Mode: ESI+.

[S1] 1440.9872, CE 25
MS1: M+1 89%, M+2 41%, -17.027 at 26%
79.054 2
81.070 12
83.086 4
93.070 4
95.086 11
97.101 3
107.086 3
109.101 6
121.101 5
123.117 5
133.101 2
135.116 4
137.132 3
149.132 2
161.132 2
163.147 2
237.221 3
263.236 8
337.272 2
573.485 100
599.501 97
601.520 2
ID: Best ion formula, uncertain: C79H144NO17P2+. Some main peaks are unassigned, so the spectrum may be mixed. Eluted at 15.2 min.

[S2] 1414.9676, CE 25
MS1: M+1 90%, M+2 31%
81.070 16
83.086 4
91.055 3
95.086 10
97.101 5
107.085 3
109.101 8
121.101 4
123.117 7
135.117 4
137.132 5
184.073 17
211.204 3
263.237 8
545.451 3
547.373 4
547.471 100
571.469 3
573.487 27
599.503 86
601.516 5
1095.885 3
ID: Best ion formula, uncertain: C77H142NO17P2+. Some main peaks are unassigned, so the spectrum may be mixed. Eluted at 15.2 min.

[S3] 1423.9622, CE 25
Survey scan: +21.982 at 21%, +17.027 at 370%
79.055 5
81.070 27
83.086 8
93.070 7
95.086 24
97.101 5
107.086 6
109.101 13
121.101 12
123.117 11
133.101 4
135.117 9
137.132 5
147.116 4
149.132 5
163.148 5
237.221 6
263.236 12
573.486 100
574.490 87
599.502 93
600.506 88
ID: The ion is C79H141O17P2+. Some main peaks are unassigned, so the spectrum may be mixed. Eluted at 15.2 min.

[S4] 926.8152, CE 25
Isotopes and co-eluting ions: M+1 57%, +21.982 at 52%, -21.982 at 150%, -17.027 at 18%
81.070 49 <C6H9+>
83.086 18 <C6H11+>
93.070 19 <C7H9+>
95.085 58 <C7H11+>
102.128 57 <C6H16N+>
109.101 28 <C8H13+>
121.101 31 <C9H13+>
123.117 26 <C9H15+>
135.117 22 <C10H15+>
149.132 17 <C11H17+>
228.163 20
293.211 34
303.231 19 <C18H32NaO2+>
339.289 17
577.519 22
599.500 54 <C37H68NaO4+>
601.520 20
603.529 19
605.547 31 <C37H74NaO4+>
627.533 59 <C39H72NaO4+>
629.555 100
653.546 26
ID: The ion is C57H109NNaO6+. This ion alone may not settle the call. Confidence 0.95. Eluted at 15.3 min.

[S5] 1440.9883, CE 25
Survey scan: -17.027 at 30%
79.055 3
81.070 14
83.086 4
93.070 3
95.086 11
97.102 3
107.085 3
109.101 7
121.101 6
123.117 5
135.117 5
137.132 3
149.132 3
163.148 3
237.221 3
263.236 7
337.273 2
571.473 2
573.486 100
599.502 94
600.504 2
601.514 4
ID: Best ion formula, uncertain: C79H144NO17P2+. Some main peaks are unassigned, so the spectrum may be mixed. Eluted at 15.3 min.

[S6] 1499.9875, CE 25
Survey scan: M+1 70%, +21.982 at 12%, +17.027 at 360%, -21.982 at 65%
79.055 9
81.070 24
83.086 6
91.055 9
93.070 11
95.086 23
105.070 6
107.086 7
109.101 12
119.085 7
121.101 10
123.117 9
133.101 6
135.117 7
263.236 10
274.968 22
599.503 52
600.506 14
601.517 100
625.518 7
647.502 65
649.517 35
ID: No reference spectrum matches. No confident formula. By mass alone: 135.117 C10H15+, 133.101 C10H13+, 123.117 C9H15+, 121.101 C9H13+, 119.085 C9H11+, 109.101 C8H13+, 107.086 C8H11+, 105.070 C8H9+, 95.086 C7H11+, 93.070 C7H9+, 91.055 C7H7+, 83.086 C6H11+, 81.070 C6H9+, 79.055 C6H7+. Eluted at 15.3 min.

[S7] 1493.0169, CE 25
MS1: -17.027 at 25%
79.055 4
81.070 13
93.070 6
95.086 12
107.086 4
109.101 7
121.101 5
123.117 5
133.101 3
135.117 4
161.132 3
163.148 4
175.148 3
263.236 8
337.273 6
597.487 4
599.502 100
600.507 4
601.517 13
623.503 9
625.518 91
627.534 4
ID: Best ion formula, uncertain: C83H148NO17P2+. Some main peaks are unassigned, so the spectrum may be mixed. Eluted at 15.3 min.

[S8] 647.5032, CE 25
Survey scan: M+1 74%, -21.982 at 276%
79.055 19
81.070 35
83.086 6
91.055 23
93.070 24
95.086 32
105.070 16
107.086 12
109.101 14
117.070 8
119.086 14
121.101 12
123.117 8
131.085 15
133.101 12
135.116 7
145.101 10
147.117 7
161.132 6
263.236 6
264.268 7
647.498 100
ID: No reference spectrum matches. No confident formula. By mass alone: 147.117 C11H15+, 145.101 C11H13+, 135.116 C10H15+, 133.101 C10H13+, 131.085 C10H11+, 123.117 C9H15+, 121.101 C9H13+, 119.086 C9H11+, 117.070 C9H9+, 109.101 C8H13+, 107.086 C8H11+, 105.070 C8H9+, 95.086 C7H11+, 93.070 C7H9+, 91.055 C7H7+, 83.086 C6H11+, 81.070 C6H9+, 79.055 C6H7+. Eluted at 15.4 min.

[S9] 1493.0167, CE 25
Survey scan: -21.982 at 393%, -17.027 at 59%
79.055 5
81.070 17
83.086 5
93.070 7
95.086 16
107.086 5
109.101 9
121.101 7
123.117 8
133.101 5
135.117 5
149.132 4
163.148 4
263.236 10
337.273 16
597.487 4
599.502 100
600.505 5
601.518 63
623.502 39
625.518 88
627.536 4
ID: Best ion formula, uncertain: C83H148NO17P2+. Some main peaks are unassigned, so the spectrum may be mixed. Eluted at 15.4 min.

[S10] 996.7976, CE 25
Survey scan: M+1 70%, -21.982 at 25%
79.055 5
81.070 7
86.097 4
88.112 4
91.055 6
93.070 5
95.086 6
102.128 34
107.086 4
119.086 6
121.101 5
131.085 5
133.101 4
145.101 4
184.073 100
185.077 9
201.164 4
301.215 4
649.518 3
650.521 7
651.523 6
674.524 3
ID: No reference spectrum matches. No confident formula. By mass alone: 119.086 C9H11+, 102.128 C6H16N+, 95.086 C7H11+, 93.070 C7H9+, 91.055 C7H7+, 81.070 C6H9+, 79.055 C6H7+. Eluted at 15.4 min.

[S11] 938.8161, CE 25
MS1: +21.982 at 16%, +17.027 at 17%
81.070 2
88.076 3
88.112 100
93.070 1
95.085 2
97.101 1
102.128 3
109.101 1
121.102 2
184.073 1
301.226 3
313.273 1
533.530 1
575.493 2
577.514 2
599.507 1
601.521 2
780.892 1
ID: Best ion formula, uncertain: C60H108NO6+. Confidence 0.58. Eluted at 15.5 min.

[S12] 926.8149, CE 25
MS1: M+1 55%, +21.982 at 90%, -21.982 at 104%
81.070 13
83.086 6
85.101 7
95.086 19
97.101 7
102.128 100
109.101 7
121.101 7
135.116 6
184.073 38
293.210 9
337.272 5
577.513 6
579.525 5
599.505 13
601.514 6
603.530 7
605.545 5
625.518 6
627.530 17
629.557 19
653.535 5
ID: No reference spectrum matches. No confident formula. By mass alone: 121.101 C9H13+, 109.101 C8H13+, 102.128 C6H16N+, 97.101 C7H13+, 95.086 C7H11+, 85.101 C6H13+, 83.086 C6H11+, 81.070 C6H9+. Eluted at 15.5 min.

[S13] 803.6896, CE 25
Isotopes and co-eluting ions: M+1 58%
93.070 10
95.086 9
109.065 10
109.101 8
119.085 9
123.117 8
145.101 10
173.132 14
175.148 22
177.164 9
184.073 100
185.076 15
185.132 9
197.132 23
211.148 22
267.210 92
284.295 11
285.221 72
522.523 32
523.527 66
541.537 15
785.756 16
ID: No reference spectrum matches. No confident formula. By mass alone: 173.132 C13H17+, 145.101 C11H13+, 123.117 C9H15+, 119.085 C9H11+, 109.101 C8H13+, 109.065 C7H9O+, 95.086 C7H11+, 93.070 C7H9+. Eluted at 15.5 min.

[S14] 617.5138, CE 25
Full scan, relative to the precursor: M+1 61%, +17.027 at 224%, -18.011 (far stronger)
81.070 9 <C6H9+>
83.086 4 <C6H11+>
95.086 10 <C7H11+>
97.101 4 <C7H13+>
107.086 3 <C8H11+>
109.101 5 <C8H13+>
121.101 4 <C9H13+>
123.117 5 <C9H15+>
135.117 4 <C10H15+>
137.132 4 <C10H17+>
149.132 3 <C11H17+>
151.148 3 <C11H19+>
163.148 3 <C12H19+>
261.221 5 <C18H29O+>
313.273 4
335.259 5 <C21H35O3+>
337.273 3
339.288 8
525.465 7
543.472 5
599.501 21
617.513 100 <C39H69O5+ (precursor)>
ID: Best ion formula, uncertain: C39H69O5+. Confidence 0.70. Eluted at 15.5 min.

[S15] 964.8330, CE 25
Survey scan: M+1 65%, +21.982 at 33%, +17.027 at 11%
81.070 1
88.076 3
88.112 100 <C5H14N+>
95.086 1
102.128 3
119.085 1
301.236 2
ID: Best ion formula, uncertain: C62H110NO6+. A better scan would help confirm this. Confidence 0.82. Eluted at 15.5 min.

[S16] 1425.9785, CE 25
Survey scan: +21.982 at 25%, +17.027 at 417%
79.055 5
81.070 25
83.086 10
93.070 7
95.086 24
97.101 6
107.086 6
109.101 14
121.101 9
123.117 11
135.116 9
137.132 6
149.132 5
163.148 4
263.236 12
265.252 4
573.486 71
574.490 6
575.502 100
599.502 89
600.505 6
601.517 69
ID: The ion is C79H143O17P2+. Some main peaks are unassigned, so the spectrum may be mixed. Eluted at 15.5 min.

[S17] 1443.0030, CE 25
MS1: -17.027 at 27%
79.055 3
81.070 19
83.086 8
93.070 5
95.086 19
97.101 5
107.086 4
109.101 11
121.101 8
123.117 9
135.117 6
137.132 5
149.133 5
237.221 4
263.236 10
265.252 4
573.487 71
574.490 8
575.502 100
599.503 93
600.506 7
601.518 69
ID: The ion is C79H146NO17P2+. Some main peaks are unassigned, so the spectrum may be mixed. Eluted at 15.6 min.

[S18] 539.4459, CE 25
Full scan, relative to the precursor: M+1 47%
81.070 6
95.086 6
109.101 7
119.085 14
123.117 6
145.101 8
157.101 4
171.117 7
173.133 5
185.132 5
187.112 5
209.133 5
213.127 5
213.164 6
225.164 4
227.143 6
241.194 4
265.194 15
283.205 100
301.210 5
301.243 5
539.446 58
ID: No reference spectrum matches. No confident formula. By mass alone: 171.117 C13H15+, 145.101 C11H13+, 123.117 C9H15+, 119.085 C9H11+, 109.101 C8H13+, 95.086 C7H11+, 81.070 C6H9+. Eluted at 15.6 min.

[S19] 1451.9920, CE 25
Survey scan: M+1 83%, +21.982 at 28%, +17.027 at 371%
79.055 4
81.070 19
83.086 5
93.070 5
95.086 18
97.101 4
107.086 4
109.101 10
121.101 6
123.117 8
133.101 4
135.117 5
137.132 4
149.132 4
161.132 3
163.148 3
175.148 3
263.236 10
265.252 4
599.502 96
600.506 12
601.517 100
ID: The ion is C81H145O17P2+. Some main peaks are unassigned, so the spectrum may be mixed. Eluted at 15.6 min.

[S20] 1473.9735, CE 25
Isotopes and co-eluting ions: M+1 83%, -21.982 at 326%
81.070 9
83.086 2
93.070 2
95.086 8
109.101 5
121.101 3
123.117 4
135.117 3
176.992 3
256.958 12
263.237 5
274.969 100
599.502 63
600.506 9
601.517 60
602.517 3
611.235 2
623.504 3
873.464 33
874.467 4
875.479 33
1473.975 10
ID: Probably CL 72:7, C81H144O17P2, as [M+Na]+. Some main peaks are unassigned, so the spectrum may be mixed. Eluted at 15.6 min.

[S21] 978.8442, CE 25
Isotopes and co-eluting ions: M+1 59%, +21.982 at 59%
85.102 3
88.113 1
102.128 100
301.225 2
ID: Best ion formula, uncertain: C63H112NO6+. Confidence 0.84. Eluted at 15.6 min.

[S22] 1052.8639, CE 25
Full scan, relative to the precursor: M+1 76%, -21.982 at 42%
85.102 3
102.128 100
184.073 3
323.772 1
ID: Best ion formula, uncertain: C69H114NO6+. A better scan would help confirm this. Confidence 0.73. Eluted at 15.6 min.

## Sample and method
Species: Mus musculus
Mass spectrometer: Thermo Q Exactive Plus Orbitrap
This injection: genotype: wild type; material: liver; treatment: 24 h fasting then N-acetylcysteine; method: positive mode, reversed phase C18; time: 3 h NAC; chromatography: Reversed phase; ACQUITY UPLC CSH C18 (100 x 2.1mm,1.7um)
Data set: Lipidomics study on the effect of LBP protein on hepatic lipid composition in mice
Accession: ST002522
